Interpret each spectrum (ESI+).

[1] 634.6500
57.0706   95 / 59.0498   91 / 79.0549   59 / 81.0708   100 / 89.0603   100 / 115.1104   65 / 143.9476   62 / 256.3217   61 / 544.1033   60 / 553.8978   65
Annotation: Best ion formula, uncertain: C42H84NO2+. A better scan would help confirm this. RT 633 s.
Fragment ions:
- m/z 81.0708 C6H9+
- m/z 79.0549 C6H7+
- m/z 59.0498 C3H7O+
- m/z 57.0706 C4H9+

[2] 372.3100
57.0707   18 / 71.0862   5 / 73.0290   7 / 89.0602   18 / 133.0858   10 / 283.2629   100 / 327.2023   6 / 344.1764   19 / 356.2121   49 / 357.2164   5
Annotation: Best ion formula, uncertain: C21H42NO4+. A better scan would help confirm this. RT 642 s.
Fragment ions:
- m/z 283.2629 C18H35O2+ (loss of C3H7NO2)
- m/z 73.0290 C3H5O2+
- m/z 71.0862 C5H11+
- m/z 57.0707 C4H9+

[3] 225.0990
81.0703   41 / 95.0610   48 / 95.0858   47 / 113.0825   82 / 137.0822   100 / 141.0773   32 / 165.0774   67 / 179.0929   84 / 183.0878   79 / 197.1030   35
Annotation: Likely formula C9H12N4O3 ([M+H]+, ion C9H13N4O3+). A better scan would help confirm this. RT 640 s.
Fragment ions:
- m/z 197.1030 C8H13N4O2+ (loss of CO)
- m/z 183.0878 C7H11N4O2+ (loss of C2H2O)
- m/z 179.0929 C8H11N4O+ (loss of CH2O2)
- m/z 165.0774 C7H9N4O+ (loss of C2H4O2)
- m/z 141.0773 C5H9N4O+ (loss of C4H4O2)
- m/z 137.0822 C6H9N4+ (loss of C3H4O3)
- m/z 113.0825 C4H9N4+
- m/z 95.0858 C7H11+
- m/z 95.0610 C5H7N2+
- m/z 81.0703 C6H9+

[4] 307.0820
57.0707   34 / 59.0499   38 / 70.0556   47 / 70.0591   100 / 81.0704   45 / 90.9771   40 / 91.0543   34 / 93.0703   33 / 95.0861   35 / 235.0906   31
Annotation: Best ion formula, uncertain: C16H11N4O3+. This spectrum alone may not be enough to confirm it. RT 631 s.

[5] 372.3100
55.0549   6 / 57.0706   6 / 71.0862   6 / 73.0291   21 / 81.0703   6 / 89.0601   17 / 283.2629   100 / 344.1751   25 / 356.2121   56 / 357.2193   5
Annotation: Best ion formula, uncertain: C21H42NO4+. A better scan would help confirm this. RT 637 s.
Fragment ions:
- m/z 283.2629 C18H35O2+ (loss of C3H7NO2)
- m/z 81.0703 C6H9+
- m/z 73.0291 C3H5O2+
- m/z 71.0862 C5H11+
- m/z 57.0706 C4H9+
- m/z 55.0549 C4H7+

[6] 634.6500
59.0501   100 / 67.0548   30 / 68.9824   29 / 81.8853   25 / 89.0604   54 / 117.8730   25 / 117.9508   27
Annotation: Best ion formula, uncertain: C42H84NO2+. RT 632 s.
Fragment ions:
- m/z 67.0548 C5H7+
- m/z 59.0501 C3H7O+

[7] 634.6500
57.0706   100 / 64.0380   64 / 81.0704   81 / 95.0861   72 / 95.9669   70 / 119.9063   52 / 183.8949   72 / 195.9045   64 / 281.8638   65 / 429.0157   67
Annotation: Best ion formula, uncertain: C42H84NO2+. RT 631 s.

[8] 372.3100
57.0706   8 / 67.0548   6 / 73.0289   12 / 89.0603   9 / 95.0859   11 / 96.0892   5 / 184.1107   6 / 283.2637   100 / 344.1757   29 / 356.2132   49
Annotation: Best ion formula, uncertain: C21H42NO4+. A better scan would help confirm this. RT 635 s.
Fragment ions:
- m/z 283.2637 C18H35O2+ (loss of C3H7NO2)
- m/z 95.0859 C7H11+
- m/z 73.0289 C3H5O2+
- m/z 67.0548 C5H7+
- m/z 57.0706 C4H9+

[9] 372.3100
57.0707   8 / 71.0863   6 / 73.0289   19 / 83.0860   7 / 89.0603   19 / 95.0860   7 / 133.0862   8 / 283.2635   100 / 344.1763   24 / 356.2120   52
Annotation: Best ion formula, uncertain: C21H42NO4+. A better scan would help confirm this. RT 636 s.
Fragment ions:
- m/z 283.2635 C18H35O2+ (loss of C3H7NO2)
- m/z 95.0860 C7H11+
- m/z 83.0860 C6H11+
- m/z 73.0289 C3H5O2+
- m/z 71.0863 C5H11+
- m/z 57.0707 C4H9+

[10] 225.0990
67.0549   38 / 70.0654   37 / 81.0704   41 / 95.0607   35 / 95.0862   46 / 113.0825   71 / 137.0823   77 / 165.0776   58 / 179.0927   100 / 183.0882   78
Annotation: Likely formula C9H12N4O3 ([M+H]+, ion C9H13N4O3+). A better scan would help confirm this. RT 643 s.
Fragment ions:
- m/z 183.0882 C7H11N4O2+ (loss of C2H2O)
- m/z 179.0927 C8H11N4O+ (loss of CH2O2)
- m/z 165.0776 C7H9N4O+ (loss of C2H4O2)
- m/z 137.0823 C6H9N4+ (loss of C3H4O3)
- m/z 113.0825 C4H9N4+
- m/z 95.0862 C7H11+
- m/z 95.0607 C5H7N2+
- m/z 81.0704 C6H9+
- m/z 70.0654 C4H8N+
- m/z 67.0549 C5H7+

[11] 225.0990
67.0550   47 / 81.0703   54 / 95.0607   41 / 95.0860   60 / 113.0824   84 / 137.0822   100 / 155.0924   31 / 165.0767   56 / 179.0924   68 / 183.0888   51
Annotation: Likely formula C9H12N4O3 ([M+H]+, ion C9H13N4O3+). A better scan would help confirm this. RT 649 s.
Fragment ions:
- m/z 183.0888 C7H11N4O2+ (loss of C2H2O)
- m/z 179.0924 C8H11N4O+ (loss of CH2O2)
- m/z 165.0767 C7H9N4O+ (loss of C2H4O2)
- m/z 155.0924 C6H11N4O+ (loss of C3H2O2)
- m/z 137.0822 C6H9N4+ (loss of C3H4O3)
- m/z 113.0824 C4H9N4+
- m/z 95.0860 C7H11+
- m/z 95.0607 C5H7N2+
- m/z 81.0703 C6H9+
- m/z 67.0550 C5H7+

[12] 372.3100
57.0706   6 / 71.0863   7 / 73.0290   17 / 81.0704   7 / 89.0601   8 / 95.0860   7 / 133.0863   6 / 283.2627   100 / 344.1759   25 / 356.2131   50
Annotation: Best ion formula, uncertain: C21H42NO4+. This spectrum alone may not be enough to confirm it. RT 650 s.
Fragment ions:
- m/z 283.2627 C18H35O2+ (loss of C3H7NO2)
- m/z 95.0860 C7H11+
- m/z 81.0704 C6H9+
- m/z 73.0290 C3H5O2+
- m/z 71.0863 C5H11+
- m/z 57.0706 C4H9+

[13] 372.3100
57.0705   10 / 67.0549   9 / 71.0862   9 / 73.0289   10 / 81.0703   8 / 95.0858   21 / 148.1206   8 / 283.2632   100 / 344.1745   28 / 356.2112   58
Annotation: Best ion formula, uncertain: C21H42NO4+. RT 633 s.
Fragment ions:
- m/z 283.2632 C18H35O2+ (loss of C3H7NO2)
- m/z 95.0858 C7H11+
- m/z 81.0703 C6H9+
- m/z 73.0289 C3H5O2+
- m/z 71.0862 C5H11+
- m/z 67.0549 C5H7+
- m/z 57.0705 C4H9+

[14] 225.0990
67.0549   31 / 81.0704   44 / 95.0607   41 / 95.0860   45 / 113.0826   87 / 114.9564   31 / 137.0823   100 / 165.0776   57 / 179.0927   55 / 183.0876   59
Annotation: Likely formula C9H12N4O3 ([M+H]+, ion C9H13N4O3+). A better scan would help confirm this. RT 644 s.
Fragment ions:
- m/z 183.0876 C7H11N4O2+ (loss of C2H2O)
- m/z 179.0927 C8H11N4O+ (loss of CH2O2)
- m/z 165.0776 C7H9N4O+ (loss of C2H4O2)
- m/z 137.0823 C6H9N4+ (loss of C3H4O3)
- m/z 113.0826 C4H9N4+
- m/z 95.0860 C7H11+
- m/z 95.0607 C5H7N2+
- m/z 81.0704 C6H9+
- m/z 67.0549 C5H7+

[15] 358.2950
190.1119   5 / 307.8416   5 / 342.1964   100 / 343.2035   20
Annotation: Best ion formula, uncertain: C20H40NO4+. Another ion of the same compound would help confirm this. RT 637 s.

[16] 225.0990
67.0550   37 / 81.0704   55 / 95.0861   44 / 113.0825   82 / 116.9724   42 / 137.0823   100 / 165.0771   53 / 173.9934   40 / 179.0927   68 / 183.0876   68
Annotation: Likely formula C9H12N4O3 ([M+H]+, ion C9H13N4O3+). A better scan would help confirm this. RT 636 s.
Fragment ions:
- m/z 183.0876 C7H11N4O2+ (loss of C2H2O)
- m/z 179.0927 C8H11N4O+ (loss of CH2O2)
- m/z 165.0771 C7H9N4O+ (loss of C2H4O2)
- m/z 137.0823 C6H9N4+ (loss of C3H4O3)
- m/z 113.0825 C4H9N4+
- m/z 95.0861 C7H11+
- m/z 81.0704 C6H9+
- m/z 67.0550 C5H7+

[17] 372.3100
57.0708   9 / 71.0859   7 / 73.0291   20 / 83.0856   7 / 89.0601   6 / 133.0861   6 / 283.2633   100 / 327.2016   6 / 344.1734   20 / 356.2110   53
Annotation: Best ion formula, uncertain: C21H42NO4+. This spectrum alone may not be enough to confirm it. RT 646 s.
Fragment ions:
- m/z 283.2633 C18H35O2+ (loss of C3H7NO2)
- m/z 83.0856 C6H11+
- m/z 73.0291 C3H5O2+
- m/z 71.0859 C5H11+
- m/z 57.0708 C4H9+

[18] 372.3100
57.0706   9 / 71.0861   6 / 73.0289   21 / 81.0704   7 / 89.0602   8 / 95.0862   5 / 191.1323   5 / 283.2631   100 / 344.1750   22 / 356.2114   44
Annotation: Best ion formula, uncertain: C21H42NO4+. This spectrum alone may not be enough to confirm it. RT 651 s.
Fragment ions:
- m/z 283.2631 C18H35O2+ (loss of C3H7NO2)
- m/z 95.0862 C7H11+
- m/z 81.0704 C6H9+
- m/z 73.0289 C3H5O2+
- m/z 71.0861 C5H11+
- m/z 57.0706 C4H9+

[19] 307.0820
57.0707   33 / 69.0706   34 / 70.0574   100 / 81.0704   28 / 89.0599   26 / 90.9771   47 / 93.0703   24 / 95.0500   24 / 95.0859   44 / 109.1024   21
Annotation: By mass alone: 109.1024 C8H13+, 95.0859 C7H11+, 93.0703 C7H9+, 89.0599 C4H9O2+, 81.0704 C6H9+, 69.0706 C5H9+, 57.0707 C4H9+. Often a marker: 89.0599 (polyethylene glycol unit); isomers are possible. RT 632 s.

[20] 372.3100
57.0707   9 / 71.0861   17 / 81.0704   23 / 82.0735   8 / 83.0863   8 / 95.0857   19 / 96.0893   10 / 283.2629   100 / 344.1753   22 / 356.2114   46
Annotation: Best ion formula, uncertain: C21H42NO4+. RT 630 s.
Fragment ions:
- m/z 283.2629 C18H35O2+ (loss of C3H7NO2)
- m/z 95.0857 C7H11+
- m/z 83.0863 C6H11+
- m/z 81.0704 C6H9+
- m/z 71.0861 C5H11+
- m/z 57.0707 C4H9+

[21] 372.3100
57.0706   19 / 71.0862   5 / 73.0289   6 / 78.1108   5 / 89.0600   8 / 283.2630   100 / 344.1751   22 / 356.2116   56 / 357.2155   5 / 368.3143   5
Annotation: Best ion formula, uncertain: C21H42NO4+. A better scan would help confirm this. RT 644 s.
Fragment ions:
- m/z 283.2630 C18H35O2+ (loss of C3H7NO2)
- m/z 73.0289 C3H5O2+
- m/z 71.0862 C5H11+
- m/z 57.0706 C4H9+

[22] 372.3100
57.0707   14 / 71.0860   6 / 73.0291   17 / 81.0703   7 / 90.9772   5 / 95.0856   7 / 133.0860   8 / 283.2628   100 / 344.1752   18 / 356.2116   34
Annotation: Best ion formula, uncertain: C21H42NO4+. This spectrum alone may not be enough to confirm it. RT 645 s.
Fragment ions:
- m/z 283.2628 C18H35O2+ (loss of C3H7NO2)
- m/z 95.0856 C7H11+
- m/z 81.0703 C6H9+
- m/z 73.0291 C3H5O2+
- m/z 71.0860 C5H11+
- m/z 57.0707 C4H9+

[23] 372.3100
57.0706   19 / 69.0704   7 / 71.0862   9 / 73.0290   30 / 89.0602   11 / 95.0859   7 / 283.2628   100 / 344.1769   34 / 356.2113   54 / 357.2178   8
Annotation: Best ion formula, uncertain: C21H42NO4+. A better scan would help confirm this. RT 639 s.
Fragment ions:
- m/z 283.2628 C18H35O2+ (loss of C3H7NO2)
- m/z 95.0859 C7H11+
- m/z 73.0290 C3H5O2+
- m/z 71.0862 C5H11+
- m/z 69.0704 C5H9+
- m/z 57.0706 C4H9+

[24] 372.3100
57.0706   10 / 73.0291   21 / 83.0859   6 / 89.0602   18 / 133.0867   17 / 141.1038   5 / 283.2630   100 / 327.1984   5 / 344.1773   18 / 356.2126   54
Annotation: Best ion formula, uncertain: C21H42NO4+. This spectrum alone may not be enough to confirm it. RT 647 s.
Fragment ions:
- m/z 283.2630 C18H35O2+ (loss of C3H7NO2)
- m/z 83.0859 C6H11+
- m/z 73.0291 C3H5O2+
- m/z 57.0706 C4H9+

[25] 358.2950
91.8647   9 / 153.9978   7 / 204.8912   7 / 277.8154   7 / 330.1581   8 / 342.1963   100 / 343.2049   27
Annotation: Best ion formula, uncertain: C20H40NO4+. Another ion of the same compound would help confirm this. RT 651 s.

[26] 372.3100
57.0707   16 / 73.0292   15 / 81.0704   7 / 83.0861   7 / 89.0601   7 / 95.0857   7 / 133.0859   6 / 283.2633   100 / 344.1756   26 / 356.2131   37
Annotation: Best ion formula, uncertain: C21H42NO4+. A better scan would help confirm this. RT 634 s.
Fragment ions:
- m/z 283.2633 C18H35O2+ (loss of C3H7NO2)
- m/z 95.0857 C7H11+
- m/z 83.0861 C6H11+
- m/z 81.0704 C6H9+
- m/z 73.0292 C3H5O2+
- m/z 57.0707 C4H9+

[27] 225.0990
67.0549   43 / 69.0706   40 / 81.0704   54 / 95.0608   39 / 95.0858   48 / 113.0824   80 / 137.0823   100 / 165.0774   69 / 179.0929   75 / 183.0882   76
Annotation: Likely formula C9H12N4O3 ([M+H]+, ion C9H13N4O3+). A better scan would help confirm this. RT 634 s.
Fragment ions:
- m/z 183.0882 C7H11N4O2+ (loss of C2H2O)
- m/z 179.0929 C8H11N4O+ (loss of CH2O2)
- m/z 165.0774 C7H9N4O+ (loss of C2H4O2)
- m/z 137.0823 C6H9N4+ (loss of C3H4O3)
- m/z 113.0824 C4H9N4+
- m/z 95.0858 C7H11+
- m/z 95.0608 C5H7N2+
- m/z 81.0704 C6H9+
- m/z 69.0706 C5H9+
- m/z 67.0549 C5H7+

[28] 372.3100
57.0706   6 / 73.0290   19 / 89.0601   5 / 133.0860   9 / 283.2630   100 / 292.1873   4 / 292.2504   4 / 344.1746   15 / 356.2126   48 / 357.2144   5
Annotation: Best ion formula, uncertain: C21H42NO4+. A better scan would help confirm this. RT 641 s.
Fragment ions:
- m/z 292.2504 C15H34NO4+ (loss of C6H8)
- m/z 283.2630 C18H35O2+ (loss of C3H7NO2)
- m/z 73.0290 C3H5O2+
- m/z 57.0706 C4H9+

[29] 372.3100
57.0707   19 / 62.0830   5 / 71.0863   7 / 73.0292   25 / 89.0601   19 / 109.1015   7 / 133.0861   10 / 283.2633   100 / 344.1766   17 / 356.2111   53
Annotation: Best ion formula, uncertain: C21H42NO4+. A better scan would help confirm this. RT 640 s.
Fragment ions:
- m/z 283.2633 C18H35O2+ (loss of C3H7NO2)
- m/z 109.1015 C8H13+
- m/z 73.0292 C3H5O2+
- m/z 71.0863 C5H11+
- m/z 57.0707 C4H9+

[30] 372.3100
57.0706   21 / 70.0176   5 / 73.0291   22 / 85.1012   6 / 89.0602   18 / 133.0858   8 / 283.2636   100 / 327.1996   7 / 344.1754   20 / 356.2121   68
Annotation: Best ion formula, uncertain: C21H42NO4+. This spectrum alone may not be enough to confirm it. RT 648 s.
Fragment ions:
- m/z 283.2636 C18H35O2+ (loss of C3H7NO2)
- m/z 85.1012 C6H13+
- m/z 73.0291 C3H5O2+
- m/z 57.0706 C4H9+

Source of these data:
Organism or sample type: Papio
MS platform: Q Exactive
Study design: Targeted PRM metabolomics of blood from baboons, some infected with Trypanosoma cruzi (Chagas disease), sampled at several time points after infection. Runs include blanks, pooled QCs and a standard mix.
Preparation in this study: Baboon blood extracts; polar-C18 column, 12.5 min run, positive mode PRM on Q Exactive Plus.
Material: blood
Method: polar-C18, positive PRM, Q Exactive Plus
Title: Massive UTEP BB Pos PRM 04192019
